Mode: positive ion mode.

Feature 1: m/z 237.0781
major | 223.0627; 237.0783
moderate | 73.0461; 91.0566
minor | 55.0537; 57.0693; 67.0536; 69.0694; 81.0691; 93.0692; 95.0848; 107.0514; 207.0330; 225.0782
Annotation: Likely siloxane background ion. tR 14.0 min.

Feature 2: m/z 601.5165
major | 57.0694 [C4H9+]; 67.0536 [C5H7+]; 71.0849 [C5H11+]; 81.0691 [C6H9+]; 93.0691 [C7H9+]; 95.0847 [C7H11+]; 109.1003 [C8H13+]; 601.5170 [C39H69O4+ (precursor)]
moderate | 55.0538 [C4H7+]; 69.0693 [C5H9+]; 79.0535 [C6H7+]; 83.0848 [C6H11+]; 85.1004 [C6H13+]; 121.1002 [C9H13+]
Annotation: Ion C39H69O4+, likely [M+H-H2O]+ of C39H70O5; structure open. tR 13.8 min.

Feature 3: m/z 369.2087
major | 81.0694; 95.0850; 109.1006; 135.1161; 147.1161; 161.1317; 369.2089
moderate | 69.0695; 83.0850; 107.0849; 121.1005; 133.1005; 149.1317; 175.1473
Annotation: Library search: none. Tentative formulas, best first: C20H33O4S+, score 0.40. Small ions: 161.1317 C12H17+, 149.1317 C11H17+, 147.1161 C11H15+, 135.1161 C10H15+, 133.1005 C10H13+, 121.1005 C9H13+, 109.1006 C8H13+, 107.0849 C8H11+, 95.0850 C7H11+, 83.0850 C6H11+, 81.0694 C6H9+, 69.0695 C5H9+. tR 13.9 min.

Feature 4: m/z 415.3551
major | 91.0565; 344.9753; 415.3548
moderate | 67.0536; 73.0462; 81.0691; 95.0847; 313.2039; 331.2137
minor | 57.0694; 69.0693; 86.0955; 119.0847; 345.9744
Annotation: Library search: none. No formula scored well. Small ions: 119.0847 C9H11+, 95.0847 C7H11+, 86.0955 C5H12N+, 81.0691 C6H9+, 69.0693 C5H9+, 67.0536 C5H7+, 57.0694 C4H9+. tR 13.9 min.

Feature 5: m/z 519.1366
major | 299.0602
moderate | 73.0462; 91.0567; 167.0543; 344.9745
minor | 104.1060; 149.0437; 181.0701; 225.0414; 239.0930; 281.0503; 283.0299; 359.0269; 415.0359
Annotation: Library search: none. No formula scored well. Small ions: 149.0437 C5H9O5+, 104.1060 C5H14NO+. tR 13.9 min.

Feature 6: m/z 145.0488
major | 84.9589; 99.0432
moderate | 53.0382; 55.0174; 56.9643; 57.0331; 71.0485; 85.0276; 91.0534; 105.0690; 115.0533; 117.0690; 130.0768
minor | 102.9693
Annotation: Composition C6H9O4+; not identified further. Much of the strong signal is not assigned to this ion. tR 14.0 min.

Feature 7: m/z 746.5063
major | 120.9653; 164.0076 [C2H8NNaO4P+]; 184.0726
moderate | 67.0536 [C5H7+]; 81.0692 [C6H9+]; 93.0691 [C7H9+]; 95.0848 [C7H11+]; 145.9967 [C2H6NNaO3P+]; 279.2681; 463.2223; 605.4907 [C37H68NO3P+•]; 703.4688
minor | 79.0536 [C6H7+]; 91.0535 [C7H7+]
Annotation: Ion formula probably C41H74NNaO7P+. Likely class: Glycerophospholipids. tR 13.9 min.

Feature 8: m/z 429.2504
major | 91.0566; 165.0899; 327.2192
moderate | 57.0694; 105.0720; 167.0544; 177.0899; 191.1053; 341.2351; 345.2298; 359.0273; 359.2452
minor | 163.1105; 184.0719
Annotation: Likely metal adduct ion. tR 13.9 min.

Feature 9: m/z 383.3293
major | 383.3292 [C27H43O+ (precursor)]
moderate | 81.0690 [C6H9+]; 95.0846 [C7H11+]; 247.2407 [C18H31+]
minor | 57.0693 [C4H9+]; 69.0692 [C5H9+]; 83.0847 [C6H11+]; 93.0690 [C7H9+]; 109.1002 [C8H13+]; 135.1158 [C10H15+]; 161.0948 [C11H13O+]; 163.1106 [C11H15O+]; 163.1469 [C12H19+]; 175.1105 [C12H15O+]
Annotation: Tentatively 3,5-cholestadien-7-one, CC(C)CCCC(C)C1CCC2C3C(=O)C=C4C=CCCC4(C)C3CCC12C or a related isomer (C27H42O, [M+H]+). tR 14.0 min.
Ranked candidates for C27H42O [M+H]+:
  3,5-cholestadien-7-one, CC(C)CCCC(C)C1CCC2C3C(=O)C=C4C=CCCC4(C)C3CCC12C: 0.41
  CC(C)CCCC(C)C1CCC2C3=CC=C4CC(=O)CCC4(C)C3CCC21C: 0.20
  CC(C)CCCC(C)C1CCC2C3=CC(=O)C4CC=CCC4(C)C3CCC21C: 0.06
  other: 0.33

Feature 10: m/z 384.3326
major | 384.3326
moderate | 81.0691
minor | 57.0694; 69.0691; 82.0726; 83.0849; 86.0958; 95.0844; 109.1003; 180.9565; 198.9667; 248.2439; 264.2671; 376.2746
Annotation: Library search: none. No formula scored well. Small ions: 109.1003 C8H13+, 95.0844 C7H11+, 86.0958 C5H12N+, 83.0849 C6H11+, 81.0691 C6H9+, 69.0691 C5H9+, 57.0694 C4H9+. tR 13.9 min.

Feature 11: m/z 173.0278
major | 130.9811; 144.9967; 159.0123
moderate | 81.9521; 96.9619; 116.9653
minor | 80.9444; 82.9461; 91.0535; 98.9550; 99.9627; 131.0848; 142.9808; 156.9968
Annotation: Likely inorganic or metal-containing ion. This scan alone may not settle the call. tR 13.9 min.

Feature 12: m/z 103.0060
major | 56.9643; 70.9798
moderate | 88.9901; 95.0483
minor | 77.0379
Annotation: Likely inorganic or metal-containing ion. tR 13.9 min.

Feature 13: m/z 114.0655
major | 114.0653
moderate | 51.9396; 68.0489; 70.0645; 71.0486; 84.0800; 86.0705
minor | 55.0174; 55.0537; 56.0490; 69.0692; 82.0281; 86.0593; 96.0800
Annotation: Ion C4H8N3O+, likely [M+H]+ of C4H7N3O; structure open. tR 13.9 min.

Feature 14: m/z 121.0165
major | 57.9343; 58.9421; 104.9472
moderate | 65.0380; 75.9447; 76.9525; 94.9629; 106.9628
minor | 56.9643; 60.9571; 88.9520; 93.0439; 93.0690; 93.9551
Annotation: Likely inorganic or metal-containing ion. tR 13.9 min.

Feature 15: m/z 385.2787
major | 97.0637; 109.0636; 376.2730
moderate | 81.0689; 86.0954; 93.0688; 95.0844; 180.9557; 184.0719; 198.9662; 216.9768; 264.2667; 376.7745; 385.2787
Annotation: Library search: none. No formula scored well. Small ions: 109.0636 C7H9O+, 97.0637 C6H9O+, 95.0844 C7H11+, 93.0688 C7H9+, 86.0954 C5H12N+, 81.0689 C6H9+. tR 13.9 min.

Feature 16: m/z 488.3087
major | 445.2664 [C21H43NaO6P+ (C2H5N lost)]
moderate | 176.9908 [C3H7NaO5P+]
minor | 120.9650; 145.9962 [C2H6NNaO3P+]; 195.0012 [C3H9NaO6P+]; 236.1481; 427.2564 [C21H41NaO5P+ (C2H7NO lost)]; 488.3079 [C23H48NNaO6P+ (precursor)]
Annotation: Likely the lipid LPE O-18:1 (C23H48NO6P, [M+Na]+). tR 13.9 min.

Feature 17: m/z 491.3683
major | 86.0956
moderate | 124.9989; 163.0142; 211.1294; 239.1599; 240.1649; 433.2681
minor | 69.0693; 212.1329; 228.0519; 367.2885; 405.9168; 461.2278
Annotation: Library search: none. No formula scored well. Small ions: 86.0956 C5H12N+, 69.0693 C5H9+. tR 13.9 min.

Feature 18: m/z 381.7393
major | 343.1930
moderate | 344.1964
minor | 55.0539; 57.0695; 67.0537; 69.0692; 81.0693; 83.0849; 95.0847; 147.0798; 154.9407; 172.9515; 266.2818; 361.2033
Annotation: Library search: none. No formula scored well. Small ions: 95.0847 C7H11+, 83.0849 C6H11+, 81.0693 C6H9+, 69.0692 C5H9+, 67.0537 C5H7+, 57.0695 C4H9+, 55.0539 C4H7+. tR 14.0 min.

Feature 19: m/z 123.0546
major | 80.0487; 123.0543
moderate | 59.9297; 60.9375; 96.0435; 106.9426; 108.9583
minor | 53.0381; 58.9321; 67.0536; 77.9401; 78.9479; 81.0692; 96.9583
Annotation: Nicotinamide, NC(=O)c1cccnc1; C6H6N2O, [M+H]+. No standard was run. tR 13.9 min.

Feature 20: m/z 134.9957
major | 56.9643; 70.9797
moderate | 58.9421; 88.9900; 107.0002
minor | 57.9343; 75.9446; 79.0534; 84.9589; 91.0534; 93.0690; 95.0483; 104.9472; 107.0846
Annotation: Probably not a sample metabolite as such: calcium adduct ion, CaC2H7O4+. tR 13.9 min.

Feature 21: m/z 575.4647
major | 67.0536 [C5H7+]; 81.0691 [C6H9+]; 95.0847 [C7H11+]
moderate | 55.0538 [C4H7+]; 57.0694 [C4H9+]; 69.0693 [C5H9+]; 83.0848 [C6H11+]; 93.0691 [C7H9+]; 97.1003 [C7H13+]; 109.1003 [C8H13+]; 121.1002 [C9H13+]; 123.1158 [C9H15+]; 139.1108 [C9H15O+]; 279.2304 [C18H31O2+]
Annotation: Ion formula probably C36H63O5+. tR 13.9 min.

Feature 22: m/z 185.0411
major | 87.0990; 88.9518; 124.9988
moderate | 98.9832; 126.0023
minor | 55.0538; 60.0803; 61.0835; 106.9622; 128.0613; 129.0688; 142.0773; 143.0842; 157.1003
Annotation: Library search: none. No formula scored well. Small ions: 55.0538 C4H7+. tR 14.0 min.

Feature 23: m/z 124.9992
major | 98.9834 [H4O4P+ (C2H2 lost)]
moderate | 124.9989 [C2H6O4P+ (precursor)]
minor | 55.0538; 61.9273; 62.9351; 79.9377; 80.9454; 108.9401; 110.9560
Annotation: Ion formula probably C2H6O4P+. May be an in-source fragment. tR 13.9 min.

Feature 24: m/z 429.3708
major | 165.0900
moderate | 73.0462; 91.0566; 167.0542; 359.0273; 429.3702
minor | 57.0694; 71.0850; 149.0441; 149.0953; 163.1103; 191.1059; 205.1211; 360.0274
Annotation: Ion formula probably C29H49O2+. Much of the strong signal is not assigned to this ion. tR 14.0 min.

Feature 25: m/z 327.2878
major | 57.0694 [C4H9+]; 71.0849 [C5H11+]; 327.2881 [C20H39O3+ (precursor)]
moderate | 57.0330 [C3H5O+]; 81.0691 [C6H9+]; 83.0847 [C6H11+]; 85.1004 [C6H13+]; 95.0847 [C7H11+]; 109.1002 [C8H13+]; 313.2036
minor | 55.0538 [C4H7+]; 67.0537 [C5H7+]; 69.0693 [C5H9+]; 97.1005 [C7H13+]
Annotation: Tentatively the lipid MG 17:0 (C20H40O4, [M+H-H2O]+). tR 13.9 min.

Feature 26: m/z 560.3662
major | 104.1061 [C5H14NO+]
moderate | 86.0956 [C5H12N+]; 146.9807 [C2H5NaO4P+]; 501.2928 [C24H47NaO7P+ (C3H9N lost)]
minor | 184.0722; 355.3197; 560.3720
Annotation: Tentatively the lipid LPC 19:0 (C27H56NO7P, [M+Na]+). tR 13.9 min.

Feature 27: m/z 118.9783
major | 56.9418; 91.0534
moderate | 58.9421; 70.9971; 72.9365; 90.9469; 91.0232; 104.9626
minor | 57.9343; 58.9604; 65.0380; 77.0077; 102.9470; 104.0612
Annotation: Probably not a sample metabolite as such: iron adduct ion, FeC2H7O2+. tR 13.9 min.

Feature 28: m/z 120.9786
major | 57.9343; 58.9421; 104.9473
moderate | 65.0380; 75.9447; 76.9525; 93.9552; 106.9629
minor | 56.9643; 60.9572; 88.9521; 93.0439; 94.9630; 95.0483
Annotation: Likely inorganic or metal-containing ion. tR 13.9 min.

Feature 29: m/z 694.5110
major | 146.9805 [C2H5NaO4P+]; 570.5196 [C36H69NNaO2+]
moderate | 694.5115 [C38H74NNaO6P+ (precursor)]
minor | 184.0718; 308.2925 [C20H38NO+]; 530.5261 [C36H68NO+]
Annotation: Ion formula probably C38H74NNaO6P+. tR 13.9 min.
Ranked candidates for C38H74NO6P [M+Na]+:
  CCCCCCCCCCCCCC=CC(O)C(CO[P+]1([O-])OCCO1)NC(=O)CCCCCCCCCCCCCCCCC (in silico): 0.16
  other: 0.84

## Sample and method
Sample origin: Homo sapiens
MS platform: Orbitrap Fusion Lumos
Method: C18 HSS T3, positive mode
Extract: cold ethanol protein precipitation
Group: suite 1 material A
Material: plasma (NIST RM 8231 suite)
Title: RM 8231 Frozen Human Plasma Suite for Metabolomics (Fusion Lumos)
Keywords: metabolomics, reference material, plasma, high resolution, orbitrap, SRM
